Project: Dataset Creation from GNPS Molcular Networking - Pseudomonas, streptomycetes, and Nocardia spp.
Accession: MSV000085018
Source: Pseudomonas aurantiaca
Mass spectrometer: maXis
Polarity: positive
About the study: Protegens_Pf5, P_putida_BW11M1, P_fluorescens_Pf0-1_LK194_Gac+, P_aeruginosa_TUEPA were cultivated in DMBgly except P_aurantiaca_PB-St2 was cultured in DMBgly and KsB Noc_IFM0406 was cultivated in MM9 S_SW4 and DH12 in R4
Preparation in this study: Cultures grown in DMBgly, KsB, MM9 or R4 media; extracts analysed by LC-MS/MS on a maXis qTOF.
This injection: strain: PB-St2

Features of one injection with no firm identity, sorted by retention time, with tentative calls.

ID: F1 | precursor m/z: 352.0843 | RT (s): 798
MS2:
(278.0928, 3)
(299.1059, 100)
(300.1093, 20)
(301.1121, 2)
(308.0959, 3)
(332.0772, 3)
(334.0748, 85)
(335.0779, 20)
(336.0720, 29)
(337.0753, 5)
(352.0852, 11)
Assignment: Ion formula probably C19H15ClN3O2+.
Fragment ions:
352.0852: C19H15ClN3O2+ precursor
334.0748: C19H13ClN3O+ (H2O lost)
299.1059: C19H13N3O+•

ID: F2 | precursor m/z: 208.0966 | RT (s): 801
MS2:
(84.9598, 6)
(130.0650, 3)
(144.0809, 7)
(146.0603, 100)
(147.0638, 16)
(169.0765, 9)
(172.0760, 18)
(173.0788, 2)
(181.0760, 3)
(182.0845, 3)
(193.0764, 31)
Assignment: Likely formula C11H13NO3 ([M+H]+, ion C11H14NO3+).
Fragment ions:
172.0760: C11H10NO+ (2 H2O lost)
146.0603: C9H8NO+ (C2H6O2 lost)
144.0809: C10H10N+ (CH2O2 + H2O lost)

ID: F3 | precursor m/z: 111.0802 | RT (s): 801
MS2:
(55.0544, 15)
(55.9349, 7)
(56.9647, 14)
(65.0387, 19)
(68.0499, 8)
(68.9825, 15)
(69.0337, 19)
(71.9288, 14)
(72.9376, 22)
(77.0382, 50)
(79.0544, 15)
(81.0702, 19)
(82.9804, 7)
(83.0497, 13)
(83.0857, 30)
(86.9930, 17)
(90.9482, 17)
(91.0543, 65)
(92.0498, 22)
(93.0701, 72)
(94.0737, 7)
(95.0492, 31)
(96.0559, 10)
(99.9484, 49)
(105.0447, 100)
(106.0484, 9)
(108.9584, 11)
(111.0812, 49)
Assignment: Likely formula C7H10O ([M+H]+, ion C7H11O+).

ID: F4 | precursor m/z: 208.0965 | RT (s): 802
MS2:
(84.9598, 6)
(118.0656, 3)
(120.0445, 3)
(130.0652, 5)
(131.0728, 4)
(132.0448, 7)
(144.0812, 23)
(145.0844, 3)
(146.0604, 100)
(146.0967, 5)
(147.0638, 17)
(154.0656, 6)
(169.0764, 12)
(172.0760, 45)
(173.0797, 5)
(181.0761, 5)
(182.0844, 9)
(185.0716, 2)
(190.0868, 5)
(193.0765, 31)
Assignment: Likely formula C11H13NO3 ([M+H]+, ion C11H14NO3+).
Fragment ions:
190.0868: C11H12NO2+ (H2O lost)
172.0760: C11H10NO+ (2 H2O lost)
154.0656: C11H8N+ (3 H2O lost)
146.0967: C10H12N+ (CH2O3 lost)
146.0604: C9H8NO+ (C2H6O2 lost)
144.0812: C10H10N+ (CH2O2 + H2O lost)
132.0448: C8H6NO+ (C3H8O2 lost)
130.0652: C9H8N+ (C2H6O3 lost)

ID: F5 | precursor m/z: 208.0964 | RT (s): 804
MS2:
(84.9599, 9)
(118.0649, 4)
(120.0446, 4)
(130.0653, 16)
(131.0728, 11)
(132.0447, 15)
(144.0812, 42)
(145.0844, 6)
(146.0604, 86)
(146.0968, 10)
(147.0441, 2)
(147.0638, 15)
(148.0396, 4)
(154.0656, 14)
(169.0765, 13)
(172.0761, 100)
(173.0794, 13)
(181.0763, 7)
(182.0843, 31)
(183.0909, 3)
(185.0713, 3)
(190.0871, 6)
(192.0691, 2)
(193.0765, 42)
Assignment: Likely formula C11H13NO3 ([M+H]+, ion C11H14NO3+).
Fragment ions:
190.0871: C11H12NO2+ (H2O lost)
172.0761: C11H10NO+ (2 H2O lost)
154.0656: C11H8N+ (3 H2O lost)
146.0968: C10H12N+ (CH2O3 lost)
146.0604: C9H8NO+ (C2H6O2 lost)
144.0812: C10H10N+ (CH2O2 + H2O lost)
132.0447: C8H6NO+ (C3H8O2 lost)
131.0728: C9H9N+•
130.0653: C9H8N+ (C2H6O3 lost)
120.0446: C7H6NO+ (C4H8O2 lost)

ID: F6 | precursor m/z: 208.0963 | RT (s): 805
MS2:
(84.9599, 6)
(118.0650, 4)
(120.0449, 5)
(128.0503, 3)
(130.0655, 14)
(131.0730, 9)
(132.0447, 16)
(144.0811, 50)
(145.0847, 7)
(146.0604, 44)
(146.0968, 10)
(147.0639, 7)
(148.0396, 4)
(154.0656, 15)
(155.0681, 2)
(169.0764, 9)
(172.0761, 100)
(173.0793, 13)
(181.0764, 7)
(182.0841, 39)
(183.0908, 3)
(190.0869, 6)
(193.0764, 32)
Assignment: Likely formula C11H13NO3 ([M+H]+, ion C11H14NO3+).
Fragment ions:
190.0869: C11H12NO2+ (H2O lost)
172.0761: C11H10NO+ (2 H2O lost)
154.0656: C11H8N+ (3 H2O lost)
146.0968: C10H12N+ (CH2O3 lost)
146.0604: C9H8NO+ (C2H6O2 lost)
144.0811: C10H10N+ (CH2O2 + H2O lost)
132.0447: C8H6NO+ (C3H8O2 lost)
130.0655: C9H8N+ (C2H6O3 lost)
120.0449: C7H6NO+ (C4H8O2 lost)

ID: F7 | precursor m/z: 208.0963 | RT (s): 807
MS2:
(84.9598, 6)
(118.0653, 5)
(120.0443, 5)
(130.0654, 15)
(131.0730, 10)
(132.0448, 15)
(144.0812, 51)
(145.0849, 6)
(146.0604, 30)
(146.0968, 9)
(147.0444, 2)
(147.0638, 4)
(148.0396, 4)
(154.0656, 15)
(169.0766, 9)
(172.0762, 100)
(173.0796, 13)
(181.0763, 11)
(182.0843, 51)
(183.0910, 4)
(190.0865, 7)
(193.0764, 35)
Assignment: Likely formula C11H13NO3 ([M+H]+, ion C11H14NO3+).
Fragment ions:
190.0865: C11H12NO2+ (H2O lost)
172.0762: C11H10NO+ (2 H2O lost)
154.0656: C11H8N+ (3 H2O lost)
146.0968: C10H12N+ (CH2O3 lost)
146.0604: C9H8NO+ (C2H6O2 lost)
144.0812: C10H10N+ (CH2O2 + H2O lost)
132.0448: C8H6NO+ (C3H8O2 lost)
130.0654: C9H8N+ (C2H6O3 lost)
120.0443: C7H6NO+ (C4H8O2 lost)
118.0653: C8H8N+ (C3H6O3 lost)

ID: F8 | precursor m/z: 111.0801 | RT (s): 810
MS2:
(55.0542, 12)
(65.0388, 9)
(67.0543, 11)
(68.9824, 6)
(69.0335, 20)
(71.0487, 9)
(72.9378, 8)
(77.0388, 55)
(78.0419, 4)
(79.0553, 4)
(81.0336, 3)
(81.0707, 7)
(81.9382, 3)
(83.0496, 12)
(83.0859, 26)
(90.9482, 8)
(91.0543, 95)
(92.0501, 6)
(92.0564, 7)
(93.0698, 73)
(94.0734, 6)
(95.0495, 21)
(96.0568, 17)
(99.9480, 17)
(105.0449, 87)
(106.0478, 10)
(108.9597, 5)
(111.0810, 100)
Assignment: Likely formula C7H10O ([M+H]+, ion C7H11O+).
Chance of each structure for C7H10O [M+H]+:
3,5-dimethylcyclopent-2-en-1-one, CC1=CC(=O)C(C)C1: 0.07
3-methyl-2-cyclohexen-1-one, CC1=CC(=O)CCC1: 0.06
something else: 0.87
Fragment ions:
111.0810: C7H11O+ precursor
95.0495: C6H7O+ (CH4 lost)
93.0698: C7H9+ (H2O lost)
83.0859: C6H11+ (CO lost)
83.0496: C5H7O+ (C2H4 lost)
81.0707: C6H9+ (CH2O lost)
79.0553: C6H7+ (CH4O lost)
77.0388: C6H5+ (CH6O lost)
71.0487: C4H7O+ (C3H4 lost)
69.0335: C4H5O+ (C3H6 lost)
67.0543: C5H7+ (C2H4O lost)
65.0388: C5H5+ (C2H6O lost)
55.0542: C4H7+ (C3H4O lost)

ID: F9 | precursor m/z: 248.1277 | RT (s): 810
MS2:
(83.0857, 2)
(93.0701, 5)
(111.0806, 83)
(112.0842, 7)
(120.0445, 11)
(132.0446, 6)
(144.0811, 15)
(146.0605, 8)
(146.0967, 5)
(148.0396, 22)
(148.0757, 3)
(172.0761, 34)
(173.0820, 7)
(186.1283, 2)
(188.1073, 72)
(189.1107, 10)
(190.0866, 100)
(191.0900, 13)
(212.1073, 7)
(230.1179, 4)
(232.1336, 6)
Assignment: Likely formula C14H17NO3 ([M+H]+, ion C14H18NO3+).
Fragment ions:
212.1073: C14H14NO+ (2 H2O lost)
190.0866: C11H12NO2+ (C3H6O lost)
188.1073: C12H14NO+ (C2H4O2 lost)
172.0761: C11H10NO+ (C3H8O2 lost)
148.0396: C8H6NO2+ (C6H12O lost)
146.0967: C10H12N+ (C4H6O3 lost)
146.0605: C9H8NO+ (C5H10O2 lost)
144.0811: C10H10N+ (C4H8O3 lost)
132.0446: C8H6NO+ (C6H12O2 lost)
120.0445: C7H6NO+ (C7H12O2 lost)
111.0806: C7H11O+ (C7H7NO2 lost)
93.0701: C7H9+ (C7H9NO3 lost)

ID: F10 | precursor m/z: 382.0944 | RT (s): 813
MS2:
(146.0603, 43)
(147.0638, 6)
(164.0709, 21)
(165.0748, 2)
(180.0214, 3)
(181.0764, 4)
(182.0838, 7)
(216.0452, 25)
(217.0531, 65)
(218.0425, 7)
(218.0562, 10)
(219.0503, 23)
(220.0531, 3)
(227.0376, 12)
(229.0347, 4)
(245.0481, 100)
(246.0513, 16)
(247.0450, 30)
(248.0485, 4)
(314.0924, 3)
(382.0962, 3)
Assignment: Likely formula C20H16ClN3O3 ([M+H]+, ion C20H17ClN3O3+).
Fragment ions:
382.0962: C20H17ClN3O3+ precursor
245.0481: C13H10ClN2O+ (C7H7NO2 lost)
227.0376: C13H8ClN2+ (C7H9NO3 lost)
217.0531: C12H10ClN2+ (C8H7NO3 lost)
164.0709: C9H10NO2+
146.0603: C9H8NO+

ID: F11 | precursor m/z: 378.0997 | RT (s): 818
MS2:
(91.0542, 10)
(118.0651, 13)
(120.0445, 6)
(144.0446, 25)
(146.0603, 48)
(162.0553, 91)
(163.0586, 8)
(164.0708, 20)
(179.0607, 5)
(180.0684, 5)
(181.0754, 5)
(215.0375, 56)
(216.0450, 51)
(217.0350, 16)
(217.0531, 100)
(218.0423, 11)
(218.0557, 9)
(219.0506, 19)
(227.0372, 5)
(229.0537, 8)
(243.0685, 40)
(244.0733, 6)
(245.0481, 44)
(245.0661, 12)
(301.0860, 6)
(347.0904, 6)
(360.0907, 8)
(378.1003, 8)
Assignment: Likely calcium adduct ion: CaC17H22O7+.

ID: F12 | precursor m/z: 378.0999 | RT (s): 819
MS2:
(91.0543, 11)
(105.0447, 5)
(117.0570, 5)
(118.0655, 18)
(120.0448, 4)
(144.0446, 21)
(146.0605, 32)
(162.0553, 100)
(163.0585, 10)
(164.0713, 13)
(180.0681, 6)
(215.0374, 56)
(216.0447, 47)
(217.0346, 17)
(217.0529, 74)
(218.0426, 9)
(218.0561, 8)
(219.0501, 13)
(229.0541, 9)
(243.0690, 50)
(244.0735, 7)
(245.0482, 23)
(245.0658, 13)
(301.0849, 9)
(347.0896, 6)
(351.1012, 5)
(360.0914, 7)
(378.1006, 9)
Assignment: Likely calcium adduct ion: CaC17H22O7+.

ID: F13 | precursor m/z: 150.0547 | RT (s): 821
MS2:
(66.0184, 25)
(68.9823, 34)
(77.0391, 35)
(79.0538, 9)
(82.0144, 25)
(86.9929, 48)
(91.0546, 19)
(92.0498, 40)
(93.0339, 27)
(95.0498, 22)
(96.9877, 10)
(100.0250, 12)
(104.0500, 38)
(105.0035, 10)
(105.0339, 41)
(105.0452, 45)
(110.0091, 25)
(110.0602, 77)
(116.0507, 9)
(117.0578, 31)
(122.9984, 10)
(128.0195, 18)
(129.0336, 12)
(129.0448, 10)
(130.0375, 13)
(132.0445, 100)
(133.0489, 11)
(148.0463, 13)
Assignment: Likely formula C8H7NO2 ([M+H]+, ion C8H8NO2+).
Fragment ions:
132.0445: C8H6NO+ (H2O lost)
105.0339: C7H5O+ (CH3NO lost)
104.0500: C7H6N+ (CH2O2 lost)
95.0498: C6H7O+ (C2HNO lost)
93.0339: C6H5O+ (C2H3NO lost)
92.0498: C6H6N+ (C2H2O2 lost)
91.0546: C7H7+ (CHNO2 lost)
79.0538: C6H7+ (C2HNO2 lost)
77.0391: C6H5+ (C2H3NO2 lost)

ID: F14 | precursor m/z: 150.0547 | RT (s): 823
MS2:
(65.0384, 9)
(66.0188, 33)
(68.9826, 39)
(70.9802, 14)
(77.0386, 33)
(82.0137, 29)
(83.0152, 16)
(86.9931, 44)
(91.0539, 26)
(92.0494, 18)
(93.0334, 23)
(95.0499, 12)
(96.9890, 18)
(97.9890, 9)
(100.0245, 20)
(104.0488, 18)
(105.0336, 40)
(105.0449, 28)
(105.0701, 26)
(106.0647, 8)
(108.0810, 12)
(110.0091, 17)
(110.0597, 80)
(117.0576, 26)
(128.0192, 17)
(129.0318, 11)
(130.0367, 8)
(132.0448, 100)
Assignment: Likely formula C8H7NO2 ([M+H]+, ion C8H8NO2+).
Fragment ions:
132.0448: C8H6NO+ (H2O lost)
106.0647: C7H8N+ (CO2 lost)
105.0336: C7H5O+ (CH3NO lost)
104.0488: C7H6N+ (CH2O2 lost)
95.0499: C6H7O+ (C2HNO lost)
93.0334: C6H5O+ (C2H3NO lost)
92.0494: C6H6N+ (C2H2O2 lost)
91.0539: C7H7+ (CHNO2 lost)
77.0386: C6H5+ (C2H3NO2 lost)
65.0384: C5H5+ (C3H3NO2 lost)

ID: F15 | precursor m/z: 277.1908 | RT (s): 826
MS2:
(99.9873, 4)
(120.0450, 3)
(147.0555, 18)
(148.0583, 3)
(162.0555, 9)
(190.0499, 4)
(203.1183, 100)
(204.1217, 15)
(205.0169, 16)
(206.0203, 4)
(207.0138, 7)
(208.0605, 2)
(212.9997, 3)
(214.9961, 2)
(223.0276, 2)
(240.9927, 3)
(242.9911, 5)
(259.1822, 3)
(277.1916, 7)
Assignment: Ranked ion formulas (unconfirmed): C16H25N2O2+ (score 0.78, explains 43%). The first would be C16H24N2O2 as [M+H]+. If C16H25N2O2+: fragment formulas: 203.1183 C12H15N2O+, 162.0555 C9H8NO2+, 147.0555 C8H7N2O+.

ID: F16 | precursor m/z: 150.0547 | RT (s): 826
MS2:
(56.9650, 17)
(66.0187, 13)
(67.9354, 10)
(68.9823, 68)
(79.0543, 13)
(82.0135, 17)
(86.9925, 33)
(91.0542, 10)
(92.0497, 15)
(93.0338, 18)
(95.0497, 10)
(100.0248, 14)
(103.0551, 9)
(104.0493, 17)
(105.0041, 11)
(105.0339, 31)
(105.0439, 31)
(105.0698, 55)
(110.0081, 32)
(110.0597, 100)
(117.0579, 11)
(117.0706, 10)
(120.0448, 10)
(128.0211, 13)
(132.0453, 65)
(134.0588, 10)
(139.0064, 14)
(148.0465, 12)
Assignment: Likely formula C8H7NO2 ([M+H]+, ion C8H8NO2+). Much of the strong signal is not assigned to this ion.

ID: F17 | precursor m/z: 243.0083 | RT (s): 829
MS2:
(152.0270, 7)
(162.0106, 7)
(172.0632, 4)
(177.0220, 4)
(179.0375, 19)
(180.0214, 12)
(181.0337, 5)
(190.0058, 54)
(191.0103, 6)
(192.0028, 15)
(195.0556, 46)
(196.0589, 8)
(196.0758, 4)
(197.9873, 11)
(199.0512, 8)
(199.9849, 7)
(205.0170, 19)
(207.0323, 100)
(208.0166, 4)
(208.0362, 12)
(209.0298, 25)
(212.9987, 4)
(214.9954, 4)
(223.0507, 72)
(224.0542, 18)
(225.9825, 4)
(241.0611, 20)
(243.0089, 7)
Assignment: Likely formula C10H8Cl2N2O ([M+H]+, ion C10H9Cl2N2O+). Much of the strong signal is not assigned to this ion.

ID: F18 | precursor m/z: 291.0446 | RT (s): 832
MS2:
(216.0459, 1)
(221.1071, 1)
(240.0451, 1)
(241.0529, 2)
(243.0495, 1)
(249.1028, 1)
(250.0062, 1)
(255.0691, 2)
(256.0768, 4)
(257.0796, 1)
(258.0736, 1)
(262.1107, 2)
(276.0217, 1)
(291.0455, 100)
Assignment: Likely formula C15H12Cl2N2 ([M+H]+, ion C15H13Cl2N2+).
Fragment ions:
291.0455: C15H13Cl2N2+ precursor
276.0217: C14H10Cl2N2+•
256.0768: C15H13ClN2+•
255.0691: C15H12ClN2+ (HCl lost)
250.0062: C12H8Cl2N2+•
241.0529: C14H10ClN2+ (CH3Cl lost)
221.1071: C15H13N2+ (Cl2 lost)
216.0459: C12H9ClN2+•

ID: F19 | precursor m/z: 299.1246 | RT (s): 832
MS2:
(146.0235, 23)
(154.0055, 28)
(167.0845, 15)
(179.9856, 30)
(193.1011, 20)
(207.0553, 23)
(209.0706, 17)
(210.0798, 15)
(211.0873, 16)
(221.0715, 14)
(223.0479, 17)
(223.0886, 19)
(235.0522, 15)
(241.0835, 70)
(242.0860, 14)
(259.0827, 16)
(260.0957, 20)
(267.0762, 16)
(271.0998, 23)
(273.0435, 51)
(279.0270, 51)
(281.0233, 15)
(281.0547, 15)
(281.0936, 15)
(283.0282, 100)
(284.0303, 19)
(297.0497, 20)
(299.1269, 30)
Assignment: Mass differences fit C5H8O4 to 167.0845.
